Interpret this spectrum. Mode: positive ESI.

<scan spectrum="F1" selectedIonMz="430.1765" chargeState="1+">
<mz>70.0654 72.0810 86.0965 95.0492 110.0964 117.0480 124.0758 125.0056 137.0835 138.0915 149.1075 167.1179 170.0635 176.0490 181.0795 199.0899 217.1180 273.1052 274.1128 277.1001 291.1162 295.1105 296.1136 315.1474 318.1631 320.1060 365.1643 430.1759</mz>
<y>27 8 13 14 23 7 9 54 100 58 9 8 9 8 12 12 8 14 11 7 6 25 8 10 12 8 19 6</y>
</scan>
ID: Low-mass fragments fit 167.1179 C9H15N2O+, 149.1075 C9H13N2+, 138.0915 C8H12NO+, 124.0758 C7H10NO+, 110.0964 C7H12N+, 95.0492 C6H7O+, 86.0965 C5H12N+, 72.0810 C4H10N+, 70.0654 C4H8N+. Often a marker: 70.0654 (proline immonium); isomers are possible. tR 120 s.

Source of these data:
Source: Homo sapiens
Acquired on: Q Exactive
Study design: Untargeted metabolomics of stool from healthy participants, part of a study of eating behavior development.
Extract: ethanol-water (9:1)
Material: stool
Clinical group: healthy
Method: C18 RP-UHPLC, Q Exactive, positive mode
Dataset: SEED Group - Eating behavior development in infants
